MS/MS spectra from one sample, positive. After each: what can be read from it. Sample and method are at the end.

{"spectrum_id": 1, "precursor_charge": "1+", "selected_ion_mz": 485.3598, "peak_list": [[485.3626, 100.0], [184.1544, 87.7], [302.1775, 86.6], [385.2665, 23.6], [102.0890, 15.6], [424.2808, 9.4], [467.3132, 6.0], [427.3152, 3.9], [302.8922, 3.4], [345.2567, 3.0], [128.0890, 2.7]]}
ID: The ion is C26H49N2O6+. A better scan would help confirm this. Some main peaks are unassigned, so the spectrum may be mixed. It comes off at 192 s.

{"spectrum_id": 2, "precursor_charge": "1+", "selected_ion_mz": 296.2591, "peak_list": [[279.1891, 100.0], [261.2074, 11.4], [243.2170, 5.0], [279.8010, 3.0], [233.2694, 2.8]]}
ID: Tentative composition C18H34NO2+. Another ion of the same compound would help confirm this. Some main peaks are unassigned, so the spectrum may be mixed. It comes off at 195 s.

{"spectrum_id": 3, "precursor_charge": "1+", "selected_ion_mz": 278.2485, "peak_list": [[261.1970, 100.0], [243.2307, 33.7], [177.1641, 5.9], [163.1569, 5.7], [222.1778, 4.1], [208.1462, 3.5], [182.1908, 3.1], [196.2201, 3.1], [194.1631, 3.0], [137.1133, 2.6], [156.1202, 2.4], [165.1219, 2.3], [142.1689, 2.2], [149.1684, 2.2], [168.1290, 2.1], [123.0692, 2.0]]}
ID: The ion is C18H32NO+. A better scan would help confirm this. Some main peaks are unassigned, so the spectrum may be mixed. It comes off at 199 s.

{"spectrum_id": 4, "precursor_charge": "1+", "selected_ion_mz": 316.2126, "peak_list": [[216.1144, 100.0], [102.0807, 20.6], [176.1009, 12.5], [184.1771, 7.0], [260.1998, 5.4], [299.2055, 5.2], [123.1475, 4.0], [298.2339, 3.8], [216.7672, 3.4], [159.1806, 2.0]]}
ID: The ion is C16H30NO5+. A better scan would help confirm this. It comes off at 191 s.

{"spectrum_id": 5, "precursor_charge": "1+", "selected_ion_mz": 310.2384, "peak_list": [[292.2295, 100.0, "C18H30NO2+ loss of H2O"], [293.1762, 40.5], [275.1837, 14.4], [274.2073, 5.6], [257.1753, 3.9], [170.1017, 3.3]]}
ID: Tentative composition C18H32NO3+. It comes off at 196 s.

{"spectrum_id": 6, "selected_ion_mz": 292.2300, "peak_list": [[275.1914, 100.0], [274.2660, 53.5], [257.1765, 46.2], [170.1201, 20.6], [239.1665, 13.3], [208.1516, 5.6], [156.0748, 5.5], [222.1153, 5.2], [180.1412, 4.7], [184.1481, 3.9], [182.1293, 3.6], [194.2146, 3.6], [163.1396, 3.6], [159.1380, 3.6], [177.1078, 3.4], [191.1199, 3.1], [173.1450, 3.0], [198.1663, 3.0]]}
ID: The ion is C18H30NO2+. A better scan would help confirm this. Some main peaks are unassigned, so the spectrum may be mixed. It comes off at 192 s.

{"spectrum_id": 7, "precursor_charge": "1+", "selected_ion_mz": 485.3598, "peak_list": [[302.1722, 100.0], [184.1655, 47.3], [102.0774, 17.9], [424.3033, 11.2, "C24H42NO5+ loss of C2H7NO"], [385.2752, 11.0, "C25H37O3+"], [128.0441, 2.9], [467.2444, 2.8], [123.1580, 2.2]]}
ID: Likely formula C26H48N2O6 ([M+H]+, ion C26H49N2O6+). A better scan would help confirm this. It comes off at 201 s.
Chance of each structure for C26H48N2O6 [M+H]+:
CC1(C)CC(OC(=O)CCC(=O)OC2CC(C)(C)N(CCO)C(C)(C)C2)CC(C)(C)N1CCO (44%)
CCON1C(C)(C)CC(OC(=O)CCC(=O)OC2CC(C)(C)N(OCC)C(C)(C)C2)CC1(C)C (5%)
not listed (51%)

{"spectrum_id": 8, "precursor_charge": "1+", "selected_ion_mz": 316.2126, "peak_list": [[316.2128, 100.0, "precursor"], [216.1239, 35.7, "C10H18NO4+"], [176.0924, 10.8, "C7H14NO4+"], [102.0915, 9.5, "C5H12NO+"], [123.1173, 3.1, "C9H15+"], [159.0658, 2.0, "C7H11O4+"], [260.1501, 1.3], [184.1700, 1.0]]}
ID: Tentatively COC(=O)CCC(=O)OCCN1C(C)(C)CC(O)CC1(C)C (C16H29NO5, [M+H]+). It comes off at 191 s.
Chance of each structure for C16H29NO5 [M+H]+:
COC(=O)CCC(=O)OCCN1C(C)(C)CC(O)CC1(C)C (64%)
C=C(CC(=O)OC)OOCCN1C(C)(C)CC(O)CC1(C)C (6%)
COC(=O)CCC(=O)OCCN1C(C)(C)CCC(O)C1(C)C (3%)
not listed (27%)

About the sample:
Acquired on: LTQ Velos ETD
Run details: method: LC-MS/MS lipidomics, positive mode; run type: pooled QC
Dataset: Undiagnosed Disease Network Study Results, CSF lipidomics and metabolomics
